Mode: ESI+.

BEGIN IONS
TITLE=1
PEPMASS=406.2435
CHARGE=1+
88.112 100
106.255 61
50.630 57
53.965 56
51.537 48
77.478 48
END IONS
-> Ion formula probably C19H36NO8+. This scan alone may not settle the call. Much of the strong signal is not assigned to this ion. It comes off at 289 s. Collision energy 30.

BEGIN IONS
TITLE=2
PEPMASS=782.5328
184.073 100 C5H15NO4P+
102.091 13 C5H12NO+
123.116 11 C9H15+
216.123 10 C10H18NO4+
84.080 9 C5H10N+
202.107 8 C9H16NO4+
185.077 6
285.183 5 C12H30O5P+
184.052 4
86.096 4
284.188 3
166.159 3
125.000 2
184.170 2
245.153 2
367.258 2
104.877 2
213.950 2
END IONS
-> Ion formula probably C43H77NO9P+. The spectrum may be mixed. It comes off at 290 s. Collision energy 30.

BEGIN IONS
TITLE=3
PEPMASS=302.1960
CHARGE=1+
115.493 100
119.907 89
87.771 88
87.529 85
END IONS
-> Ion formula C15H28NO5+; adduct and structure open. This scan alone may not settle the call. Much of the strong signal is not assigned to this ion. It comes off at 287 s. Collision energy 30.

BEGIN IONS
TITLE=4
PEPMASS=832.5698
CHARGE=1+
184.073 100 C5H15NO4P+
649.451 2
END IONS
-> Ion formula probably C44H83NO11P+. Class: Glycerophospholipids. Confidence 0.72. It comes off at 290 s. Collision energy 30.
Possible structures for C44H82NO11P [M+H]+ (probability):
  p-isopgf2-pc, CCCCCCCCCCCCCCCC(=O)OCC(COP(=O)([O-])OCC[N+](C)(C)C)OC(=O)CCCC=CCC1C(O)CC(O)C1C=CC(O)CCCCC 0.10
  CCCCCCCCCCCCCCCC(=O)OC(COC(=O)CCCCCCC1C(O)CC(=O)C1C=CC(O)CCCCC)COP(=O)([O-])OCC[N+](C)(C)C 0.03
  something else 0.87

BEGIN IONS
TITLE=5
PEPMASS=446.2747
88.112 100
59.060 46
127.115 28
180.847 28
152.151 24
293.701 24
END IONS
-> By mass alone: 88.112 C5H14N+, 59.060 C2H7N2+. Formula: undetermined. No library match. The spectrum may be mixed. It comes off at 291 s. Collision energy 30.

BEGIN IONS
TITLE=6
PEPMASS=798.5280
184.073 100 C5H15NO4P+
86.096 3
125.000 2
END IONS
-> Ion formula probably C43H77NO10P+. Class: Glycerophospholipids. Confidence 0.89. It comes off at 290 s. Collision energy 30.

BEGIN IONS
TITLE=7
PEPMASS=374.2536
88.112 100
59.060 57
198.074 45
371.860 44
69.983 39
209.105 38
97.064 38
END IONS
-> Ion formula probably C19H36NO6+. This scan alone may not settle the call. Much of the strong signal is not assigned to this ion. The spectrum may be mixed. It comes off at 291 s. Collision energy 30.

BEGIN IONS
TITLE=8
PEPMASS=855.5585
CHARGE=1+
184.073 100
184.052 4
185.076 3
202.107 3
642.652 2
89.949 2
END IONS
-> Ion formula probably C46H81NO11P+. What was isolated is the M+1 isotope of that ion. Confidence 0.64. It comes off at 290 s. Collision energy 30.

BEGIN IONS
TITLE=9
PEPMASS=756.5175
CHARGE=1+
184.073 100 C5H15NO4P+
265.802 7
702.172 6
104.944 6
408.939 5
END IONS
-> Tentatively the lipid PS O-35:4 (C41H74NO9P, [M+H]+). Confidence 0.55. It comes off at 290 s. Collision energy 30.

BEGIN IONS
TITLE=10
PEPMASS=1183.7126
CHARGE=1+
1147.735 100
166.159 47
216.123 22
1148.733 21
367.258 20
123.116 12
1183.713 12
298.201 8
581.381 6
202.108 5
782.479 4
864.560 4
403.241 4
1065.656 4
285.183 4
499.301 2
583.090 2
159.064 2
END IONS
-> Precursor loses HCl to 1147.735. By mass alone: 166.159 C11H20N+, 123.116 C9H15+. Formula: undetermined. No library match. It comes off at 291 s. Collision energy 30.

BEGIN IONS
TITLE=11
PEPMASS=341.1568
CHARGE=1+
341.156 100 C15H26NaO7+ precursor
97.065 55 C6H9O+
209.078 53 C9H14NaO4+
197.081 51 C10H13O4+
218.763 49
END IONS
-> Ion formula probably C15H26NaO7+. This scan alone may not settle the call. Confidence 0.70. It comes off at 288 s. Collision energy 30.

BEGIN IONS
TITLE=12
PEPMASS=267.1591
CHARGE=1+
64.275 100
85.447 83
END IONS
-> Ion formula C15H23O4+; adduct and structure open. This scan alone may not settle the call. Much of the strong signal is not assigned to this ion. The spectrum may be mixed. It comes off at 288 s. Collision energy 30.

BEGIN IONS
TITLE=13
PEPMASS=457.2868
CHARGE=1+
401.224 100 C24H34O3P+
345.164 13
457.287 8 C28H42O3P+ precursor
402.228 5
88.112 4
258.172 3
END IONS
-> Ion formula probably C28H42O3P+. Another ion of the same compound would help confirm this. Confidence 0.57. It comes off at 288 s. Collision energy 30.

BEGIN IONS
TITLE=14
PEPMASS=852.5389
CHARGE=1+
184.073 100 C5H15NO4P+
852.534 6 C46H79NO11P+ precursor
94.415 2
END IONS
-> Ion formula probably C46H79NO11P+. Class: Glycerophospholipids. This scan alone may not settle the call. Confidence 0.79. It comes off at 289 s. Collision energy 30.

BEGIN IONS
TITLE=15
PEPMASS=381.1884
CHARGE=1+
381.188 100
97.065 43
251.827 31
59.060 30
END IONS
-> Ion formula probably C18H30NaO7+. Another ion of the same compound would help confirm this. The spectrum may be mixed. It comes off at 291 s. Collision energy 30.

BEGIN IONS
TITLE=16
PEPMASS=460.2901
119.085 100 C9H11+
88.112 80
59.060 58
102.127 45
135.079 30
348.225 30
220.061 28 C11H10NO4+
164.792 25
361.059 25
END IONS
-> Ion formula probably C23H42NO8+. This spectrum alone may not be enough to confirm it. Confidence 0.57. The spectrum may be mixed. It comes off at 288 s. Collision energy 30.

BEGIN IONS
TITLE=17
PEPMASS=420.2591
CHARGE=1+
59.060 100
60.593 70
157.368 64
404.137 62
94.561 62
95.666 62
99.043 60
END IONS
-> Ion formula probably C20H38NO8+. This scan alone may not settle the call. Much of the strong signal is not assigned to this ion. It comes off at 289 s. Collision energy 30.

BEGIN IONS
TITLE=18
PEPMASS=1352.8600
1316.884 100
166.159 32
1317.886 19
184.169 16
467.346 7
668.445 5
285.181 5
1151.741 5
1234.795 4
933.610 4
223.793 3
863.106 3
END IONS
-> Precursor loses HCl to 1316.884. By mass alone: 166.159 C11H20N+. Formula: undetermined. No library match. It comes off at 291 s. Collision energy 30.

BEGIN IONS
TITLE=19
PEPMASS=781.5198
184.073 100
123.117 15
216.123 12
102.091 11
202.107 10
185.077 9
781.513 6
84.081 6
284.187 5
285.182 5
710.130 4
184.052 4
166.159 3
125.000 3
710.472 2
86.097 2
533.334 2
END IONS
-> Ion formula probably C43H75NO9P+. The spectrum may be mixed. It comes off at 289 s. Collision energy 30.

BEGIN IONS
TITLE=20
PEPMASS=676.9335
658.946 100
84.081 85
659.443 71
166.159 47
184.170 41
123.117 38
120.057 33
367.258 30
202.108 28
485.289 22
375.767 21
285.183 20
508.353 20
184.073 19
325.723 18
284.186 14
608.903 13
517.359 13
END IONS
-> By mass alone: 166.159 C11H20N+, 123.117 C9H15+, 84.081 C5H10N+. Often a marker: 84.081 (lysine or pipecolate immonium); isomers are possible. Formula: undetermined. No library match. It comes off at 289 s. Collision energy 30.

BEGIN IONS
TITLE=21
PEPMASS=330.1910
88.112 100 C5H14N+
87.044 62 C4H7O2+
200.550 51
END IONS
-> Ion formula C16H28NO6+; adduct and structure open. This scan alone may not settle the call. Confidence 0.93. The spectrum may be mixed. It comes off at 290 s. Collision energy 30.
Possible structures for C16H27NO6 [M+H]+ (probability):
  Gabapentin enacarbil, CC(OC(=O)NCC1(CC(=O)O)CCCCC1)OC(=O)C(C)C 0.30
  something else 0.70

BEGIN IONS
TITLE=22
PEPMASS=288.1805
106.086 100 C4H12NO2+
88.076 40 C4H10NO+
227.201 26
69.485 14
72.491 14
END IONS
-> Ion formula C14H26NO5+; adduct and structure open. This scan alone may not settle the call. Confidence 0.91. The spectrum may be mixed. It comes off at 289 s. Collision energy 30.

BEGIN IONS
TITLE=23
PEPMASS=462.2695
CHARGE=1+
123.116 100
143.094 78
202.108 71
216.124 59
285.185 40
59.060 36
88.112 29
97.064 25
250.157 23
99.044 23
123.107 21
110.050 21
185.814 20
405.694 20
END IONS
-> By mass alone: 99.044 C5H7O2+, 88.112 C5H14N+, 59.060 C2H7N2+. Formula: undetermined. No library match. The spectrum may be mixed. It comes off at 289 s. Collision energy 30.

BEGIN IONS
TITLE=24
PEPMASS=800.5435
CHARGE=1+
184.073 100 C5H15NO4P+
800.544 3 C43H79NO10P+ precursor
86.096 3
185.076 2
END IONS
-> Likely formula C43H78NO10P ([M+H]+, ion C43H79NO10P+). Confidence 0.78. It comes off at 287 s. Collision energy 30.

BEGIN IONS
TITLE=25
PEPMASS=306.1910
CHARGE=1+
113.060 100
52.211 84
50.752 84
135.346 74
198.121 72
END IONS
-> Ion formula probably C14H28NO6+. This scan alone may not settle the call. Much of the strong signal is not assigned to this ion. It comes off at 288 s. Collision energy 30.

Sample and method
Source: Caenorhabditis elegans
Instrument: Thermo Orbitrap ID-X Tribrid
Study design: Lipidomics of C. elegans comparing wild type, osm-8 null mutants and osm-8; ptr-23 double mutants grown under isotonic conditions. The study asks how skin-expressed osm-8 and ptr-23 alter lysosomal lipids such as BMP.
Time: day 1 adult
Medium: NGM plates with OP50, 51 mM NaCl
Method: positive mode lipidomics, C18
Material: whole worms (day 1 adults)
Genotype: osm-8(dr170) mutant
Study: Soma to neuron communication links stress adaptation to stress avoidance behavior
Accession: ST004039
